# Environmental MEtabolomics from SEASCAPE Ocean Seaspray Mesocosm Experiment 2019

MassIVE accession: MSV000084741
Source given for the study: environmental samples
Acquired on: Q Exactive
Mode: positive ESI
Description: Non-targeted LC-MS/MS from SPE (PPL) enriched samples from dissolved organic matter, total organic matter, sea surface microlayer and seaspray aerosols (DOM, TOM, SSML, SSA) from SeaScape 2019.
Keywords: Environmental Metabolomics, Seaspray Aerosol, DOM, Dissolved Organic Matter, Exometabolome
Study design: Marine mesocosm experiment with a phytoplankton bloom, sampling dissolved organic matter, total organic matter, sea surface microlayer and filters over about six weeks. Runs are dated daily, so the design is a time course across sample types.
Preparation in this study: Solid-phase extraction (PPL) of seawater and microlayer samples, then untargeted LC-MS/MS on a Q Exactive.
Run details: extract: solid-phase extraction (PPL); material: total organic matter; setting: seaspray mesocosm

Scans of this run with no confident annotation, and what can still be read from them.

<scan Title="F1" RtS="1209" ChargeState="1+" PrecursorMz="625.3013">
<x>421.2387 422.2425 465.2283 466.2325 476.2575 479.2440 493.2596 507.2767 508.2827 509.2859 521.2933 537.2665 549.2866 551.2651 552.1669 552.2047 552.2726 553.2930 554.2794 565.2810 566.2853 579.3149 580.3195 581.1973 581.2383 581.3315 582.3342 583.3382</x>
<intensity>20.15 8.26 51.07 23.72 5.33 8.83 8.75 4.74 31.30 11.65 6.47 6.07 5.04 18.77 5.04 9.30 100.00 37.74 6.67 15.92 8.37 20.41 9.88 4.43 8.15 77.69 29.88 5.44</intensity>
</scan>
Neutral losses: C2H4O2 to 565.2810. Peaks explained: 551.2651 C33H35N4O4+, 421.2387 C28H29N4+. Likely formula C36H40N4O6 ([M+H]+, ion C36H41N4O6+). Likely class: Tetrapyrroles and derivatives.
Candidates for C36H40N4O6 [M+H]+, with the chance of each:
- 0.08 C=CC1=C(C)C2=NC1=CC1=NC(=CC3=C(C)C(=C(O)O)C(=N3)C(CC(=O)OCC)=C3NC(=C2)C(C)C3CCC(=O)O)C(CC)=C1C
- 0.06 CCC1=C(C)C2=CC3=C(C=CO)C(C)(O)C(=CC4=NC(=CC5=NC(=CC1=N2)C(C)=C5CCC(=O)OC)C(CCC(=O)OC)=C4C)N3
- 0.86 something else

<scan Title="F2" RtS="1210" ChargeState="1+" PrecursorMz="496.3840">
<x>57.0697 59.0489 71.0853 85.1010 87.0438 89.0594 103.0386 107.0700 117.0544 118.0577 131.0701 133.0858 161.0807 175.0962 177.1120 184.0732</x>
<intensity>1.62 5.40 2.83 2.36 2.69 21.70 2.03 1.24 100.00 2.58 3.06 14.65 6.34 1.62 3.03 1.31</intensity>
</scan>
Fragment formulas: 161.0807 C7H13O4+, 133.0858 C6H13O3+, 117.0544 C5H9O3+, 89.0594 C4H9O2+, 59.0489 C3H7O+. Likely CCCCCCCCCCCCOCCOCCOCCOCCOCCOCC(=O)OC or a close isomer (C25H50O8, [M+NH4]+). Likely class: Carboxylic acids and derivatives.
Candidates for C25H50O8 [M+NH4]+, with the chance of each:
- 0.73 CCCCCCCCCCCCOCCOCCOCCOCCOCCOCC(=O)OC
- 0.27 something else

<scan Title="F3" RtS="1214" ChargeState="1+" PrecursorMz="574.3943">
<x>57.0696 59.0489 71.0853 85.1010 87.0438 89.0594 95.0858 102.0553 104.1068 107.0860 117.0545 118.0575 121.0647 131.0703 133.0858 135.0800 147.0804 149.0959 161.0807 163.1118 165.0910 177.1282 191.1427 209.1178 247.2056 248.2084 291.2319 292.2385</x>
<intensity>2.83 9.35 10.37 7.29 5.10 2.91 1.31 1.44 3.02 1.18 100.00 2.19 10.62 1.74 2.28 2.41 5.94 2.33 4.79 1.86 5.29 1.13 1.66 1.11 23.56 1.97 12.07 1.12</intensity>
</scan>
Main product ions: 291.2319 C19H31O2+, 247.2056 C17H27O+, 117.0545 C5H9O3+. Tentatively CCCCCCCCCc1ccc(OCCOCCOCCOCCOCCOCCOCC(=O)OC)cc1 or a related isomer (C30H52O9, [M+NH4]+). Likely class: Phenol ethers.
Candidates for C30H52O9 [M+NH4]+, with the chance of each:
- 0.41 CCCCCCCCCc1ccc(OCCOCCOCCOCCOCCOCCOCC(=O)OC)cc1
- 0.19 CCCCCCCCCc1ccc(OCCOCCOCCOCCOCCOCCOCCC(=O)O)cc1
- 0.40 something else

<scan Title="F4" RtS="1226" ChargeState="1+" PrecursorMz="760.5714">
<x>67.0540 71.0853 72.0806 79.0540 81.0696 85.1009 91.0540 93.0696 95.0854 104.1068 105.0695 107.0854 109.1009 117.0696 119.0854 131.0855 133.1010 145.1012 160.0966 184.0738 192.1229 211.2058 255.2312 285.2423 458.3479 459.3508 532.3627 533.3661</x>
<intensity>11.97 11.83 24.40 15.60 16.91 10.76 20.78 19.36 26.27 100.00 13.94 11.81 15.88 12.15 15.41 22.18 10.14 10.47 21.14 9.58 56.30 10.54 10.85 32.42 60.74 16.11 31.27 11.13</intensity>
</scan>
Peaks explained: 458.3479 C25H48NO6+, 192.1229 C8H18NO4+, 104.1068 C5H14NO+. Ion formula probably C45H78NO8+.

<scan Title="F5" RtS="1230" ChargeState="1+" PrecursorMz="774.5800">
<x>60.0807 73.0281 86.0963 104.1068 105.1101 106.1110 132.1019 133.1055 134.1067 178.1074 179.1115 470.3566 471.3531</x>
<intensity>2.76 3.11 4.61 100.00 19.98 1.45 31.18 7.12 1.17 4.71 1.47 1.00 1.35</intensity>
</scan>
Ion formula probably C46H78NO8+.

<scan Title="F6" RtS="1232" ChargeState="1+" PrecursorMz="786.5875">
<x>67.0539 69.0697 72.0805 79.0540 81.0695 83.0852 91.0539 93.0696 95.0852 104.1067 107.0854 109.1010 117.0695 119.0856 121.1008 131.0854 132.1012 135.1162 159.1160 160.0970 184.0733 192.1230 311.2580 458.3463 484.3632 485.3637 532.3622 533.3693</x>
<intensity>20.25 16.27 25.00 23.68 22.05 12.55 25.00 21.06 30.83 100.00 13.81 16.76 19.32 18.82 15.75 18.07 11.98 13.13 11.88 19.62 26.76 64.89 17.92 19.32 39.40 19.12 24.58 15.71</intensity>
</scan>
Ion formula probably C47H80NO8+.

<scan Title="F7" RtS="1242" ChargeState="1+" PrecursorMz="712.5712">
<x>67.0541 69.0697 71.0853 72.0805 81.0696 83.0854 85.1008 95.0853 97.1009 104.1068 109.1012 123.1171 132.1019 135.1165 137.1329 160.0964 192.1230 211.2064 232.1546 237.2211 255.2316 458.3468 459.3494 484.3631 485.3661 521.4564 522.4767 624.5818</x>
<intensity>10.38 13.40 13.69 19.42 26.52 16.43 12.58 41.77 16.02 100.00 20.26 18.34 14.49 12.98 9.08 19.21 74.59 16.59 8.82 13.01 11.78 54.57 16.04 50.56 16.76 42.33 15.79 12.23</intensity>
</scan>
Fragment formulas: 484.3631 C27H50NO6+, 458.3468 C25H48NO6+, 192.1230 C8H18NO4+, 104.1068 C5H14NO+. Ion formula probably C41H78NO8+.

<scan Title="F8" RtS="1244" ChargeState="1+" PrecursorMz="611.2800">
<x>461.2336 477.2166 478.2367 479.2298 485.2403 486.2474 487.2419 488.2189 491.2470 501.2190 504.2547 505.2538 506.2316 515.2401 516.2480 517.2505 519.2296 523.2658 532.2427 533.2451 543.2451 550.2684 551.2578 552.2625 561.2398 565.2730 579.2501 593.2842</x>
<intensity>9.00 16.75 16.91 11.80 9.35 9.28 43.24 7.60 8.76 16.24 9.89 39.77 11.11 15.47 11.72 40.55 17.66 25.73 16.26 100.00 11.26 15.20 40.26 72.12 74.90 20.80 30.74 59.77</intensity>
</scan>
Neutral losses: CH2O2 to 565.2730, C2H4O2 to 551.2578. Formula: undetermined. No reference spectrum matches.

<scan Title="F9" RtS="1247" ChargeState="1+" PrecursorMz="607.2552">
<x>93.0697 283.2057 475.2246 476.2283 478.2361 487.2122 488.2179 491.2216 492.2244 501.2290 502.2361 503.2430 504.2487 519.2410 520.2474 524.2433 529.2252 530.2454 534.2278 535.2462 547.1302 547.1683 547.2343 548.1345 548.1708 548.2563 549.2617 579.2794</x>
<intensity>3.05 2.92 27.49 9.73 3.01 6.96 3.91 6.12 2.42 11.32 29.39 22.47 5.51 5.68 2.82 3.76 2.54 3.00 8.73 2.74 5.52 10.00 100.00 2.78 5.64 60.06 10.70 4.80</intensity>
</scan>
Neutral losses: C2H4O2 to 547.2343. Ion formula probably C35H35N4O6+. A better scan would help confirm this.

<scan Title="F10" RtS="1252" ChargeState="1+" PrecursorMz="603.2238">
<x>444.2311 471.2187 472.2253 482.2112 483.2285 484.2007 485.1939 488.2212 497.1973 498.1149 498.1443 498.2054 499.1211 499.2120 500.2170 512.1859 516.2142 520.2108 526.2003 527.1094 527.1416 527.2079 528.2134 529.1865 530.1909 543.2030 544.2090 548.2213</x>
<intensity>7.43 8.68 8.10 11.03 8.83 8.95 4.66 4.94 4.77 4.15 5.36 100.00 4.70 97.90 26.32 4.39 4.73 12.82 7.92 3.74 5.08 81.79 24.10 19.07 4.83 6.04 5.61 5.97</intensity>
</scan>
Fragments: 527.2079 C33H27N4O3+, 498.2054 C34H28NO3+. Ion formula probably C35H31N4O6+.
Candidates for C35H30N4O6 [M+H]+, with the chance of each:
- 0.46 C=CC1=C(C)C2=NC1=CC1=C(C)C3=C(O)C(O)(C(=O)OC)C(=C4N=C(C=c5[nH]c(c(C=C)c5C)=C2)C(C)=C4C=CC(=O)O)C3=N1
- 0.54 something else

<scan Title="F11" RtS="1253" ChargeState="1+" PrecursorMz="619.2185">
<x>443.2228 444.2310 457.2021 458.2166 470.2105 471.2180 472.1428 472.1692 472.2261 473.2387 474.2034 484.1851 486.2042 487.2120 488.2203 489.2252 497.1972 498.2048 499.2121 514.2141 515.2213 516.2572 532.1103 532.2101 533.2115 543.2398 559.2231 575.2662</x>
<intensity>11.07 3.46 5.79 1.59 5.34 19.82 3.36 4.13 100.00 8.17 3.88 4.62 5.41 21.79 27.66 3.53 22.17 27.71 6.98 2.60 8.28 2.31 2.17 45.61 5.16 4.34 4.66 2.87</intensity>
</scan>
Formula candidates: C35H31N4O7+ (93% of fragment height). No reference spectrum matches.

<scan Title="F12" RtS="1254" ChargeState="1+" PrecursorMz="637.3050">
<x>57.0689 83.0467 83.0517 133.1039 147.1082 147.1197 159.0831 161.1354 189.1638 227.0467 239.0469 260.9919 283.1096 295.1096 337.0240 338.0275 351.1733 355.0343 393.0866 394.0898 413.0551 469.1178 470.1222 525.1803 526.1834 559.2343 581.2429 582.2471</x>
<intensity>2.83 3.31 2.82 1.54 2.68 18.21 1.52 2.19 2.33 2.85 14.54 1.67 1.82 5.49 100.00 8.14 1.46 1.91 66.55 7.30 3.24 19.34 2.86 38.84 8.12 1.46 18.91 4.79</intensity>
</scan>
Neutral losses: C4H8 to 581.2429. Assigned ions: 525.1803 C25H35O8P2+, 393.0866 C15H23O8P2+, 337.0240 C11H15O8P2+. Ion formula probably C33H51O8P2+.
Candidates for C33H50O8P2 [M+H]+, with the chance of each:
- 0.47 CC(C)(C)c1ccc(OP2(=O)OCC3(CO2)COP(=O)(Oc2ccc(C(C)(C)C)cc2C(C)(C)C)OC3)c(C(C)(C)C)c1
- 0.53 something else

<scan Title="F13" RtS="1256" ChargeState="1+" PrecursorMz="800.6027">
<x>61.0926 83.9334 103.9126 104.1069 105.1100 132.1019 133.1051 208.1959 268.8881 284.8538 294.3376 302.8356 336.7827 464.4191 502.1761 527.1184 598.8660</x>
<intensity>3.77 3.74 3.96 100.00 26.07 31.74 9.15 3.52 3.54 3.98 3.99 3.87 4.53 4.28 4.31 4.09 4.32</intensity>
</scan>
Ion formula probably C48H82NO8+.

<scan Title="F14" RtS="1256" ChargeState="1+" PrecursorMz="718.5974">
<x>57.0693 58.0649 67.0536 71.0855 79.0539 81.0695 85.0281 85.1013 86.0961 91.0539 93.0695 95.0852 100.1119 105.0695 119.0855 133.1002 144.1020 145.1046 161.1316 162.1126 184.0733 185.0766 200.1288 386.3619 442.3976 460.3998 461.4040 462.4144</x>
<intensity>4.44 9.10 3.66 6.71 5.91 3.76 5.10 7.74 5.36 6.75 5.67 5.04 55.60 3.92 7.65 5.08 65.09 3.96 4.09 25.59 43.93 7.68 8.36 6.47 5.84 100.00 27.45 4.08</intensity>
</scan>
Formula candidates: C44H80NO6+ (80% of fragment height). If C44H80NO6+: peaks explained: 460.3998 C26H54NO5+, 200.1288 C10H18NO3+, 162.1126 C7H16NO3+. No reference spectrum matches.

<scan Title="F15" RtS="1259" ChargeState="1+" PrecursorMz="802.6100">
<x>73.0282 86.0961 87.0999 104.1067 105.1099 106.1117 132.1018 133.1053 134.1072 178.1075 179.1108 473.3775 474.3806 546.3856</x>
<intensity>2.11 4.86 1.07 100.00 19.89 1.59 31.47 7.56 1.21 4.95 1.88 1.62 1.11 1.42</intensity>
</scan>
Ion formula probably C48H82NO8+.

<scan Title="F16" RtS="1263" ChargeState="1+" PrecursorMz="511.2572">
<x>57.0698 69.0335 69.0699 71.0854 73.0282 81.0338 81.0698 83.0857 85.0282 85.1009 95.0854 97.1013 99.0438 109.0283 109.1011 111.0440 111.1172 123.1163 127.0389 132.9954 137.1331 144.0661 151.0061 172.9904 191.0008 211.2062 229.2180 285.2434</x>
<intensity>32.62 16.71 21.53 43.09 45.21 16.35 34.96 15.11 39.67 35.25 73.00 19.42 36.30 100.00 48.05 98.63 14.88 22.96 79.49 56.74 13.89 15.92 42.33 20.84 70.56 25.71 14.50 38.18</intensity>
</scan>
Fragments: 127.0389 C6H7O3+, 111.0440 C6H7O2+, 109.0283 C6H5O2+, 95.0854 C7H11+. Tentatively the lipid SQMG 14:0 (C23H44O11S, [M+H-H2O]+).

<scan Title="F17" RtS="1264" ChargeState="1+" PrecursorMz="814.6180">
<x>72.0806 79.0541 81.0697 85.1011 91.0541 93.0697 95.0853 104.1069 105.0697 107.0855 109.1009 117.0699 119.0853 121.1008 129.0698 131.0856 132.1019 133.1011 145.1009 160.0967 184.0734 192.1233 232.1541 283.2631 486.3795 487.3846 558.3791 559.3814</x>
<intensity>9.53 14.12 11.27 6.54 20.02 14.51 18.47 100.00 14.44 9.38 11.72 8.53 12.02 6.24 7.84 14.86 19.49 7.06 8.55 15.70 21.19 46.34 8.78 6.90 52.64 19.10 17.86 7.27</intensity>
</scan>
Fragments with one fitting formula: 160.0967 C7H14NO3+, 132.1019 C6H14NO2+, 131.0856 C10H11+, 105.0697 C8H9+, 104.1069 C5H14NO+, 95.0853 C7H11+, 93.0697 C7H9+, 91.0541 C7H7+. Formula: undetermined. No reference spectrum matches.

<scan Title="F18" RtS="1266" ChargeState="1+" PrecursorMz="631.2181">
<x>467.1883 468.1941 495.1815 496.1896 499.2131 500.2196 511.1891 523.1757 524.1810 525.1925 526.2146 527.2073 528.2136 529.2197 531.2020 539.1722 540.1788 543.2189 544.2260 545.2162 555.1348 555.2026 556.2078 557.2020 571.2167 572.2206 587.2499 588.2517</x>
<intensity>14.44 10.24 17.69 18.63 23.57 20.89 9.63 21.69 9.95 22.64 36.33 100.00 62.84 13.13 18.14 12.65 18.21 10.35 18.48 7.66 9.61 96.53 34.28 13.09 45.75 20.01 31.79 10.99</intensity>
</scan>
Likely formula C36H30N4O7 ([M+H]+, ion C36H31N4O7+). A better scan would help confirm this.
Candidates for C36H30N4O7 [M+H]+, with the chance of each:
- 0.15 C=CC1=C(C(=O)OC)c2cc3[nH]c(cc4nc(c5c6[nH]c(cc1n2)c(C)c6C(=O)C5C(=O)OC)C(C=CC(=O)O)=C4C)c(C)c3C=C
- 0.85 something else

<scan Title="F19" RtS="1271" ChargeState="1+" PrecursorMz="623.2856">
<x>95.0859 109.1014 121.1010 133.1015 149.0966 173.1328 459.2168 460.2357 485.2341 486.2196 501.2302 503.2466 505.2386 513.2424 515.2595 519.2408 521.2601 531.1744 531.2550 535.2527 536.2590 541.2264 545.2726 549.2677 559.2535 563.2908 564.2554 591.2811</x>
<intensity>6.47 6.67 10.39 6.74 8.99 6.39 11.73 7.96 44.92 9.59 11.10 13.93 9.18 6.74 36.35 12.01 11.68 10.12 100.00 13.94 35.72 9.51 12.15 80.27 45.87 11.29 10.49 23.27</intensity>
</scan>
Fragment formulas: 559.2535 C31H35N4O6+, 485.2341 C32H29N4O+, 121.1010 C9H13+. Ion formula probably C36H39N4O6+.
